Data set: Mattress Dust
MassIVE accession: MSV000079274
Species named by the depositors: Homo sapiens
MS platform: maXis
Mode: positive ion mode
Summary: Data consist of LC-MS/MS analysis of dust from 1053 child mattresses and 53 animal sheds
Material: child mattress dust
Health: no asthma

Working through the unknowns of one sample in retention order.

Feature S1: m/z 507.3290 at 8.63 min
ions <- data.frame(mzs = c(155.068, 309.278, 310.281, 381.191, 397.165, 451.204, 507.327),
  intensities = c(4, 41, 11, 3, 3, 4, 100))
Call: [M+H]+ of C29H46O7; a weak lead is CCCCCCCC(=O)OC1CCC2(C)OC2C(O)C2=C(C)C(=O)OC2(OC)CC(C)=CCCC1C or something close to it. This scan alone may not settle the call.
Peak assignments: m/z 309.278 C20H37O2+ | m/z 381.191 C20H29O7+ | m/z 507.327 C29H47O7+ (precursor)
Candidates for C29H46O7 [M+H]+, with the chance of each: 37% CCCCCCCC(=O)OC1CCC2(C)OC2C(O)C2=C(C)C(=O)OC2(OC)CC(C)=CCCC1C | 63% other

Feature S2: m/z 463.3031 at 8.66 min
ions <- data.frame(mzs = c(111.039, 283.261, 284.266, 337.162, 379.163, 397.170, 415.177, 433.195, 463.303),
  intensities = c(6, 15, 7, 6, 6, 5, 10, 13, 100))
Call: Ion formula probably C25H44NaO6+. Another ion of the same compound would help confirm this.

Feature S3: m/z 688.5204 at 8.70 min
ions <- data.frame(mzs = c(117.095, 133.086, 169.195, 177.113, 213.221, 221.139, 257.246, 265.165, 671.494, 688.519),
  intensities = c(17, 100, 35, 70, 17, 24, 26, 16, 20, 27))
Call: [M+NH4]+ of C34H70O12; a weak lead is CCCCCCCCCCCCOCCOCCOCCOCCOCCOCCOCCOCCOCCOCCOCCO or something close to it. Class: Organooxygen compounds.
Peak assignments: m/z 133.086 C6H13O3+ | m/z 169.195 C12H25+ | m/z 213.221 C14H29O+ | m/z 221.139 C10H21O5+ | m/z 257.246 C16H33O2+ | m/z 265.165 C12H25O6+ | m/z 671.494 C34H71O12+ | m/z 688.519 C34H74NO12+ (precursor)
Candidates for C34H70O12 [M+NH4]+, with the chance of each: 65% CCCCCCCCCCCCOCCOCCOCCOCCOCCOCCOCCOCCOCCOCCOCCO | 35% other

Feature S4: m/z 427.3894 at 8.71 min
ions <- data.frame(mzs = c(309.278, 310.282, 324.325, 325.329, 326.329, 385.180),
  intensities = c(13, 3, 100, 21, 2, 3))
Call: [M+H]+ of C25H50N2O3; a weak lead is carboxymethyl-dimethyl-[3-(octadecanoylamino)propyl]azanium, CCCCCCCCCCCCCCCCCC(=O)NCCC[N+](C)(C)CC(=O)[O-] or something close to it.
Peak assignments: m/z 309.278 C20H37O2+ | m/z 324.325 C21H42NO+
Candidates for C25H50N2O3 [M+H]+, with the chance of each: 68% carboxymethyl-dimethyl-[3-(octadecanoylamino)propyl]azanium, CCCCCCCCCCCCCCCCCC(=O)NCCC[N+](C)(C)CC(=O)[O-] | 6% CC(C)CCCCCCCCCCCCCCC(=O)NCCC[N+](C)(C)CC(=O)[O-] | 26% other

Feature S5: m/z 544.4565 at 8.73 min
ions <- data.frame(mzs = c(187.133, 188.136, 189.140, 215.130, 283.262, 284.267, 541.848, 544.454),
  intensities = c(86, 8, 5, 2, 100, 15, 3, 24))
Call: Ion formula probably C31H62NO6+.
Peak assignments: m/z 187.133 C10H19O3+ | m/z 283.262 C18H35O2+ | m/z 544.454 C31H62NO6+ (precursor)

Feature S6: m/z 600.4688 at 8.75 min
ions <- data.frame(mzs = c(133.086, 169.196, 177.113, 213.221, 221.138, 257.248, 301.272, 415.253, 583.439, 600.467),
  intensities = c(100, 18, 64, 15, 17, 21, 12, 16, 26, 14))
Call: [M+NH4]+ of C30H62O10; a weak lead is Polidocanol, CCCCCCCCCCCCOCCOCCOCCOCCOCCOCCOCCOCCOCCO or something close to it.
Peak assignments: m/z 133.086 C6H13O3+ | m/z 169.196 C12H25+ | m/z 213.221 C14H29O+ | m/z 221.138 C10H21O5+ | m/z 257.248 C16H33O2+ | m/z 301.272 C18H37O3+ | m/z 415.253 C18H39O10+ | m/z 583.439 C30H63O10+ | m/z 600.467 C30H66NO10+ (precursor)
Candidates for C30H62O10 [M+NH4]+, with the chance of each: 58% Polidocanol, CCCCCCCCCCCCOCCOCCOCCOCCOCCOCCOCCOCCOCCO | 42% other

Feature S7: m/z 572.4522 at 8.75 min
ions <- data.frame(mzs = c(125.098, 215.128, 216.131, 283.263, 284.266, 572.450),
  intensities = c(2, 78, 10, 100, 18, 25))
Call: Ion formula probably C32H62NO7+.
Peak assignments: m/z 215.128 C11H19O4+ | m/z 283.263 C18H35O2+ | m/z 572.450 C32H62NO7+ (precursor)
Candidates for C32H62NO7 [M]+, with the chance of each: 14% CCCCCCCCCCCCCCCC(=O)OCC[N+](C)(CCO)CCOC(=O)CCCCCCCC(=O)O (in silico) | 86% other

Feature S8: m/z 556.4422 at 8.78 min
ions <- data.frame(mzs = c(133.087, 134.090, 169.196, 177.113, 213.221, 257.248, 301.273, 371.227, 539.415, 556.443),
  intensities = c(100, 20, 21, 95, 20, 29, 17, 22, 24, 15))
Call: [M+NH4]+ of C28H58O9; a weak lead is Octaethylene glycol monododecyl ether, CCCCCCCCCCCCOCCOCCOCCOCCOCCOCCOCCOCCO or something close to it.
Peak assignments: m/z 133.087 C6H13O3+ | m/z 169.196 C12H25+ | m/z 213.221 C14H29O+ | m/z 257.248 C16H33O2+ | m/z 301.273 C18H37O3+ | m/z 371.227 C16H35O9+ | m/z 539.415 C28H59O9+ | m/z 556.443 C28H62NO9+ (precursor)
Candidates for C28H58O9 [M+NH4]+, with the chance of each: 60% Octaethylene glycol monododecyl ether, CCCCCCCCCCCCOCCOCCOCCOCCOCCOCCOCCOCCO | 40% other

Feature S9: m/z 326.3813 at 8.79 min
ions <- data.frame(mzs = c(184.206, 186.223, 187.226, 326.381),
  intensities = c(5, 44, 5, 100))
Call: Ion formula C22H48N+; adduct and structure open. Class: Organonitrogen compounds. This scan alone may not settle the call.
Peak assignments: m/z 184.206 C12H26N+ | m/z 186.223 C12H28N+ | m/z 326.381 C22H48N+ (precursor)

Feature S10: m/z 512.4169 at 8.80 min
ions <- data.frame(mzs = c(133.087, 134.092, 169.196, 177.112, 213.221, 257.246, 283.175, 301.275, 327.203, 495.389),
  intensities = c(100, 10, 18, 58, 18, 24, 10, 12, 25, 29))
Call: [M+NH4]+ of C26H54O8; a weak lead is Dodecylheptaglycol, CCCCCCCCCCCCOCCOCCOCCOCCOCCOCCOCCO or something close to it.
Peak assignments: m/z 133.087 C6H13O3+ | m/z 169.196 C12H25+ | m/z 213.221 C14H29O+ | m/z 257.246 C16H33O2+ | m/z 283.175 C12H27O7+ | m/z 327.203 C14H31O8+ | m/z 495.389 C26H55O8+
Candidates for C26H54O8 [M+NH4]+, with the chance of each: 64% Dodecylheptaglycol, CCCCCCCCCCCCOCCOCCOCCOCCOCCOCCOCCO | 36% other

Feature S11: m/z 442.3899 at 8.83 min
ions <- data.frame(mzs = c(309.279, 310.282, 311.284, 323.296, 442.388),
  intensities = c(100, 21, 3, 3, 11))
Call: Ion formula probably C26H52NO4+. This scan alone may not settle the call.
Peak assignments: m/z 309.279 C20H37O2+ | m/z 442.388 C26H52NO4+ (precursor)

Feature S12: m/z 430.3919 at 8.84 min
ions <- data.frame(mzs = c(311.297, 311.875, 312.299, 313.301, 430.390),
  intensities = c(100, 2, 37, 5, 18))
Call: [M]+ of C25H52NO4; a weak lead is bis(2-hydroxyethyl)-methyl-(2-octadecanoyloxyethyl)azanium, CCCCCCCCCCCCCCCCCC(=O)OCC[N+](C)(CCO)CCO or something close to it.
Peak assignments: m/z 311.297 C20H39O2+ | m/z 430.390 C25H52NO4+ (precursor)
Candidates, with the chance of each: 62% bis(2-hydroxyethyl)-methyl-(2-octadecanoyloxyethyl)azanium, CCCCCCCCCCCCCCCCCC(=O)OCC[N+](C)(CCO)CCO as [M]+ | 4% 2-(2-prop-2-enoxyethoxy)ethyl octadecanoate, C=CCOCCOCCOC(=O)CCCCCCCCCCCCCCCCC as [M+NH4]+ | 3% 2-[2-[2-(methylamino)ethoxy]ethoxy]ethyl octadecanoate, CCCCCCCCCCCCCCCCCC(=O)OCCOCCOCCNC as [M+H]+ | 31% other

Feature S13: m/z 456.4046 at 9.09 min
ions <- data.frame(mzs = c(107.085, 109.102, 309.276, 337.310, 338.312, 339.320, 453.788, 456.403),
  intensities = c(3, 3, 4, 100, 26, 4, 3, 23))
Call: Candidate ion formulas, none certain: C27H54NO4+, score 0.57. If right, neutral C27H53NO4, [M+H]+. If C27H54NO4+: fragment formulas: 337.310 C22H41O2+, 309.276 C20H37O2+. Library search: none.

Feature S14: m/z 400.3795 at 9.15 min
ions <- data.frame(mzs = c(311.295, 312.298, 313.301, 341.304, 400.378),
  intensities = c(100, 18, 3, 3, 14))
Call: [M]+ of C24H50NO3; a weak lead is 2-hydroxyethyl-dimethyl-(2-octadecanoyloxyethyl)azanium, CCCCCCCCCCCCCCCCCC(=O)OCC[N+](C)(C)CCO or something close to it.
Peak assignments: m/z 311.295 C20H39O2+ | m/z 400.378 C24H50NO3+ (precursor)
Candidates for C24H50NO3 [M]+, with the chance of each: 59% 2-hydroxyethyl-dimethyl-(2-octadecanoyloxyethyl)azanium, CCCCCCCCCCCCCCCCCC(=O)OCC[N+](C)(C)CCO | 41% other

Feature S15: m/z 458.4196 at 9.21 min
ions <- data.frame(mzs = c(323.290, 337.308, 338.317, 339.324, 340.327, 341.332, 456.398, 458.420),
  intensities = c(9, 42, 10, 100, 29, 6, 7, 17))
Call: Candidate ion formulas, none certain: C27H56NO4+, score 0.24. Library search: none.
